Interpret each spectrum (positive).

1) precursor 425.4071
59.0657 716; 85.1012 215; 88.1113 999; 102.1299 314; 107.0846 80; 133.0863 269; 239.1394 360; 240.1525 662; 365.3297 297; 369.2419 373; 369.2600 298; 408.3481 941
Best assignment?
By mass alone: 88.1113 C5H14N+, 85.1012 C6H13+. tR 288 s.

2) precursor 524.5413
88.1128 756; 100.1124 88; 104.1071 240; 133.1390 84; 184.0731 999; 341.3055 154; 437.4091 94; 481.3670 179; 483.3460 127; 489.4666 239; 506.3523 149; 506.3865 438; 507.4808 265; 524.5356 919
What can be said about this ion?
By mass alone: 104.1071 C5H14NO+, 100.1124 C6H14N+, 88.1128 C5H14N+. Often a marker: 104.1071 (choline); isomers are possible. tR 289 s.

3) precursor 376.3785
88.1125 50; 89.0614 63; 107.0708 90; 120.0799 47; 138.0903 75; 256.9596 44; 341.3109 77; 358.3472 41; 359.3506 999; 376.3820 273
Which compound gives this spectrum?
Tentatively 2-(2-octadecoxyethoxy)ethanol, CCCCCCCCCCCCCCCCCCOCCOCCO or a related isomer (C22H46O3, [M+NH4]+). Class: Organooxygen compounds. tR 291 s.
Structure candidates for C22H46O3 [M+NH4]+, most likely first: 2-(2-octadecoxyethoxy)ethanol, CCCCCCCCCCCCCCCCCCOCCOCCO: 0.55 | something else: 0.45
Assigned peaks: 376.3820 C22H50NO3+ precursor | 359.3506 C22H47O3+ | 107.0708 C4H11O3+

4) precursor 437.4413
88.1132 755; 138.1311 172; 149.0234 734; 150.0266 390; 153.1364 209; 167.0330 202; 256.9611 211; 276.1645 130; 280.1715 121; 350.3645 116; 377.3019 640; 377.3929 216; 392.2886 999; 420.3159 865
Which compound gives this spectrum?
By mass alone: 88.1132 C5H14N+. tR 292 s.

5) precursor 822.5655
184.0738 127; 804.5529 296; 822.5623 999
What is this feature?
C46H81NO9P+; most likely C46H80NO9P as [M+H]+. No structure assigned. tR 298 s.
Assigned peaks: 822.5623 C46H81NO9P+ precursor | 804.5529 C46H79NO8P+ | 184.0738 C5H15NO4P+

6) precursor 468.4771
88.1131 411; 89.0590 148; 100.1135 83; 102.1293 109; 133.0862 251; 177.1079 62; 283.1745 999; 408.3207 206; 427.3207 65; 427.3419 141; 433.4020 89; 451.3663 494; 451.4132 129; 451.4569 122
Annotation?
By mass alone: 102.1293 C6H16N+, 100.1135 C6H14N+, 89.0590 C4H9O2+, 88.1131 C5H14N+. tR 303 s.

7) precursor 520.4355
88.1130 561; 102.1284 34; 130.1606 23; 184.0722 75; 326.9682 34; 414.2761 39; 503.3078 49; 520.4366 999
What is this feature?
Tentative formulas, best first: C32H58NO4+ (score 0.53, explains 45%); C29H62NO4S+ (score 0.23, explains 51%). By mass alone: 102.1284 C6H16N+, 88.1130 C5H14N+. tR 306 s.

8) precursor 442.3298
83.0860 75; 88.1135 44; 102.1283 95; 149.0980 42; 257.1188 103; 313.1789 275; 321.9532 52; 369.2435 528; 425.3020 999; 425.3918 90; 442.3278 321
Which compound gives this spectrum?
Ion formula C28H44NO3+; adduct and structure open. This scan alone may not settle the call. tR 307 s.

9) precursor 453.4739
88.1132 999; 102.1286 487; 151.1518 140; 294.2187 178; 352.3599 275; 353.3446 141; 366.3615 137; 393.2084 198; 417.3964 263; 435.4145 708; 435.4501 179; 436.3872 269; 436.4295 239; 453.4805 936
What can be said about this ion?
Ion formula probably C29H61N2O+. This scan alone may not settle the call. tR 307 s.

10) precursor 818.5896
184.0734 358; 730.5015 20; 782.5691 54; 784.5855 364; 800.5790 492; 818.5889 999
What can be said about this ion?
Tentatively the lipid PC 36:2;O2 (C44H84NO10P, [M+H]+). tR 310 s.
Assigned peaks: 818.5889 C44H85NO10P+ precursor | 800.5790 C44H83NO9P+ | 782.5691 C44H81NO8P+ | 730.5015 C39H73NO9P+ | 184.0734 C5H15NO4P+

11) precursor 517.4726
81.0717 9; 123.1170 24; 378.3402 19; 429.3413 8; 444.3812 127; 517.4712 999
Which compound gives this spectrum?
Tentative formulas, best first: C33H61N2O2+ (score 0.53, explains 78%). If right, neutral C33H60N2O2, [M+H]+. Assuming C33H61N2O2+: assigned ions: 444.3812 C29H50NO2+, 378.3402 C24H44NO2+, 123.1170 C9H15+. tR 312 s.

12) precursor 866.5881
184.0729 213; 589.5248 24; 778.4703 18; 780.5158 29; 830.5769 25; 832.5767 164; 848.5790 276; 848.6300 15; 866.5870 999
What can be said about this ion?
Probably PC 40:6;O2, C48H84NO10P, as [M+H]+. tR 314 s.
Assigned peaks: 866.5870 C48H85NO10P+ precursor | 848.5790 C48H83NO9P+ | 780.5158 C43H75NO9P+ | 589.5248 C38H69O4+ | 184.0729 C5H15NO4P+

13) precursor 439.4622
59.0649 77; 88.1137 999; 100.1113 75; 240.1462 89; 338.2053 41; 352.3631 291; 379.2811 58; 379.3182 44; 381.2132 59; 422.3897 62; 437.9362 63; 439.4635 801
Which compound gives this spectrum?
Ion formula probably C28H59N2O+. This scan alone may not settle the call. tR 317 s.
Assigned peaks: 439.4635 C28H59N2O+ precursor | 100.1113 C6H14N+ | 88.1137 C5H14N+

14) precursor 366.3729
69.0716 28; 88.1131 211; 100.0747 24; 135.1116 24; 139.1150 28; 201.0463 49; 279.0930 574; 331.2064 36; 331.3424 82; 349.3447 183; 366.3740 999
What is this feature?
Ion formula probably C24H48NO+. tR 324 s.

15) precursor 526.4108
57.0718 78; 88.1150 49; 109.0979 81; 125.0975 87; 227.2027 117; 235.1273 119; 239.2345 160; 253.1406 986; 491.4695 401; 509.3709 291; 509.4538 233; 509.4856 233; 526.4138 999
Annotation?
Ion formula probably C30H56NO6+. This scan alone may not settle the call. tR 325 s.

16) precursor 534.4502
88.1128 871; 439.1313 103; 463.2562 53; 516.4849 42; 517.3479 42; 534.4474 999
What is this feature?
Tentative formulas, best first: C33H60NO4+ (score 0.30, explains 41%). By mass alone: 88.1128 C5H14N+. tR 325 s.

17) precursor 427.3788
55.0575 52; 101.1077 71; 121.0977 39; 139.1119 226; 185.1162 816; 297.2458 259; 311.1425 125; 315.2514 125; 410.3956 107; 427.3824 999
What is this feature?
C26H51O4+; most likely C26H50O4 as [M+H]+. No structure assigned. This scan alone may not settle the call. tR 332 s.
Structure candidates for C26H50O4 [M+H]+, most likely first: Dioctyl sebacate, CCCCCCCCOC(=O)CCCCCCCCC(=O)OCCCCCCCC: 0.30 | bis (2ethylhexyl) sebacate, CCCCC(CC)COC(=O)CCCCCCCCC(=O)OCC(CC)CCCC: 0.07 | 10-O-(2-ethylhexyl) 1-O-octyl decanedioate, CCCCCCCCOC(=O)CCCCCCCCC(=O)OCC(CC)CCCC: 0.05 | bis(6-methylheptyl) decanedioate, CC(C)CCCCCOC(=O)CCCCCCCCC(=O)OCCCCCC(C)C: 0.03 | something else: 0.55
Assigned peaks: 427.3824 C26H51O4+ precursor | 315.2514 C18H35O4+ | 185.1162 C10H17O3+ | 139.1119 C9H15O+

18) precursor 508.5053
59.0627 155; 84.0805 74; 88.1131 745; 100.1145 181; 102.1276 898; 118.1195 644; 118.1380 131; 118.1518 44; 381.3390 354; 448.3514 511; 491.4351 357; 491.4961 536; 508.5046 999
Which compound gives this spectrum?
By mass alone: 102.1276 C6H16N+, 88.1131 C5H14N+, 84.0805 C5H10N+. tR 337 s.

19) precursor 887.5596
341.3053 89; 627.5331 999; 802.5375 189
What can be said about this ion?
Tentatively the lipid PI 38:4 (C47H83O13P, [M+H]+). tR 339 s.
Assigned peaks: 341.3053 C21H41O3+

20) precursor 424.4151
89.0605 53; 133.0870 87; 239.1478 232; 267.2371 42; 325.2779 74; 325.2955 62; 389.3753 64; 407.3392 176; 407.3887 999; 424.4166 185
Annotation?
Ion formula probably C27H54NO2+. This scan alone may not settle the call. tR 340 s.
Assigned peaks: 424.4166 C27H54NO2+ precursor | 407.3887 C27H51O2+ | 389.3753 C27H49O+

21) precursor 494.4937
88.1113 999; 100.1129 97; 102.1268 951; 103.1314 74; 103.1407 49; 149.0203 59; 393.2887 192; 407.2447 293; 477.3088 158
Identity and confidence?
Tentative formulas, best first: C32H64NO2+ (score 0.72, explains 52%). Assuming C32H64NO2+: fragments: 102.1268 C6H16N+, 100.1129 C6H14N+, 88.1113 C5H14N+. tR 340 s.

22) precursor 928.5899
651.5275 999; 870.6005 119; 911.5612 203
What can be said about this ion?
Tentatively the lipid PI 40:6 (C49H83O13P, [M+NH4]+). tR 342 s.
Assigned peaks: 911.5612 C49H84O13P+

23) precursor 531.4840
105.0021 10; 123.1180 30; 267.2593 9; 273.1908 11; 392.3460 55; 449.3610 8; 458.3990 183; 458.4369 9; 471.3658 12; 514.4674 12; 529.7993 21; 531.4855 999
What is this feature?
Tentative formulas, best first: C34H63N2O2+ (score 0.13, explains 42%). By mass alone: 123.1180 C9H15+. tR 343 s.

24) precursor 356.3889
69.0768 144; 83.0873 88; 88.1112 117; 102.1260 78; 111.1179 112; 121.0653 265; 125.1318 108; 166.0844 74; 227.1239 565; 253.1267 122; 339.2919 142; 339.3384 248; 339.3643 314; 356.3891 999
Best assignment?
Mass differences fit NH3 to 339.3643. By mass alone: 125.1318 C9H17+, 111.1179 C8H15+, 88.1112 C5H14N+. tR 348 s.

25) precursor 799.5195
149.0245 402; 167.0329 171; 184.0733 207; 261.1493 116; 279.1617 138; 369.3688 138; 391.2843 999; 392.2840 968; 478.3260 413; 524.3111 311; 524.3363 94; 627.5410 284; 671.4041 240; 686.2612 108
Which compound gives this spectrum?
Tentatively the lipid PS 36:5 (C42H72NO10P, [M+NH4]+). This scan alone may not settle the call. tR 357 s.
Assigned peaks: 524.3363 C25H51NO8P+ | 261.1493 C16H21O3+ | 184.0733 C5H15NO4P+ | 167.0329 C8H7O4+ | 149.0245 C8H5O3+

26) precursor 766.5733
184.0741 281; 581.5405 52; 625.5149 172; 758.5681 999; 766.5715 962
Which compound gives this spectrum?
Ion formula C44H81NO7P+; adduct and structure open. tR 379 s.

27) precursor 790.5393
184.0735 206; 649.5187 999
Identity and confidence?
Ion formula probably C45H77NO8P+. tR 385 s.

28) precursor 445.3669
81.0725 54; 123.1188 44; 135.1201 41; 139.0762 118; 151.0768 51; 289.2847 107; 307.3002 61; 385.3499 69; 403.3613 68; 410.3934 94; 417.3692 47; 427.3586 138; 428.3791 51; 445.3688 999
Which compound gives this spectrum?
Ion formula probably C29H49O3+. tR 401 s.

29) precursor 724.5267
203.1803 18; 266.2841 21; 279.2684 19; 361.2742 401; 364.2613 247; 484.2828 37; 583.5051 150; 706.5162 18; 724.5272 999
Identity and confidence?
Tentatively the lipid PE O-36:5 (C41H74NO7P, [M+H]+). tR 402 s.
Assigned peaks: 724.5272 C41H75NO7P+ precursor | 706.5162 C41H73NO6P+ | 484.2828 C25H43NO6P+ | 361.2742 C23H37O3+ | 279.2684 C19H35O+ | 266.2841 C18H36N+ | 203.1803 C15H23+

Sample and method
Sample origin: Mus musculus
Sample: genotype: db/db; material: plasma; health: diabetic; enos background: +/+
Title: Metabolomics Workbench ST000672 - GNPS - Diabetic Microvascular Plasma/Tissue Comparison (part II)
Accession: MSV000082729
